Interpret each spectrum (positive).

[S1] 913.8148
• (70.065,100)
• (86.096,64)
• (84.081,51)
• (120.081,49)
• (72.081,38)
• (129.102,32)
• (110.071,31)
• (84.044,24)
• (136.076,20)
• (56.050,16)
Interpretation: Low-mass fragments fit 136.076 C8H10NO+, 110.071 C5H8N3+, 86.096 C5H12N+, 84.081 C5H10N+, 84.044 C4H6NO+, 72.081 C4H10N+, 70.065 C4H8N+, 56.050 C3H6N+. No confident formula. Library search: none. Eluted at 315 s.

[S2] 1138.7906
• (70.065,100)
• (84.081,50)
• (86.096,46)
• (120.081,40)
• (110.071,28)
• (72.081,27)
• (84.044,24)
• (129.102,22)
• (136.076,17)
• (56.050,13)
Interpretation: Low-mass fragments fit 136.076 C8H10NO+, 110.071 C5H8N3+, 86.096 C5H12N+, 84.081 C5H10N+, 84.044 C4H6NO+, 72.081 C4H10N+, 70.065 C4H8N+, 56.050 C3H6N+. No confident formula. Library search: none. Eluted at 315 s.

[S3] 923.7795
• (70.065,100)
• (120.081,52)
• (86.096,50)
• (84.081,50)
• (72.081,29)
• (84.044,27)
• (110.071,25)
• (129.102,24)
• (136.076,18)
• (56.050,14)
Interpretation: Low-mass fragments fit 136.076 C8H10NO+, 110.071 C5H8N3+, 86.096 C5H12N+, 84.081 C5H10N+, 84.044 C4H6NO+, 72.081 C4H10N+, 70.065 C4H8N+, 56.050 C3H6N+. No confident formula. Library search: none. Eluted at 314 s.

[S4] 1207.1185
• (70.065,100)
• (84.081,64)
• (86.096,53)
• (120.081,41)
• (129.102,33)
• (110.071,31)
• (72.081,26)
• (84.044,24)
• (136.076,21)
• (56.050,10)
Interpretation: Low-mass fragments fit 136.076 C8H10NO+, 110.071 C5H8N3+, 86.096 C5H12N+, 84.081 C5H10N+, 84.044 C4H6NO+, 72.081 C4H10N+, 70.065 C4H8N+, 56.050 C3H6N+. No confident formula. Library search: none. Eluted at 314 s.

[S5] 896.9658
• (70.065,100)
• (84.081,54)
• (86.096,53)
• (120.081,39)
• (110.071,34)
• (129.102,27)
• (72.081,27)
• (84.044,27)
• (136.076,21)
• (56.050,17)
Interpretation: Low-mass fragments fit 136.076 C8H10NO+, 110.071 C5H8N3+, 86.096 C5H12N+, 84.081 C5H10N+, 84.044 C4H6NO+, 72.081 C4H10N+, 70.065 C4H8N+, 56.050 C3H6N+. No confident formula. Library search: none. Eluted at 315 s.

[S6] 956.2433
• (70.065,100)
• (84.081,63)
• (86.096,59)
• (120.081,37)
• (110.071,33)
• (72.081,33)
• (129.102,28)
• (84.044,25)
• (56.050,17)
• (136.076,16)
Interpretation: Low-mass fragments fit 136.076 C8H10NO+, 110.071 C5H8N3+, 86.096 C5H12N+, 84.081 C5H10N+, 84.044 C4H6NO+, 72.081 C4H10N+, 70.065 C4H8N+, 56.050 C3H6N+. No confident formula. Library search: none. Eluted at 315 s.

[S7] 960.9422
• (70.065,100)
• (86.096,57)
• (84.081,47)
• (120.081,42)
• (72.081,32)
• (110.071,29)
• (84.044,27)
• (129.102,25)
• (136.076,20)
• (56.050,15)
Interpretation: Low-mass fragments fit 136.076 C8H10NO+, 110.071 C5H8N3+, 86.096 C5H12N+, 84.081 C5H10N+, 84.044 C4H6NO+, 72.081 C4H10N+, 70.065 C4H8N+, 56.050 C3H6N+. No confident formula. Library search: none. Eluted at 316 s.

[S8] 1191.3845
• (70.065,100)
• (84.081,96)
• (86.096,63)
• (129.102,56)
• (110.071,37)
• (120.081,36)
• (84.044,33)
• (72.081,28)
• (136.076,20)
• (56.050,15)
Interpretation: Low-mass fragments fit 136.076 C8H10NO+, 110.071 C5H8N3+, 86.096 C5H12N+, 84.081 C5H10N+, 84.044 C4H6NO+, 72.081 C4H10N+, 70.065 C4H8N+, 56.050 C3H6N+. No confident formula. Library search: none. Eluted at 315 s.

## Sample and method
Organism: Mus musculus
Instrument: Q Exactive
Extract: 70% methanol
Material: liver
Dataset: BAAT knockout mouse metabolome
Tags: Mouse, bile acid, BAAT
MassIVE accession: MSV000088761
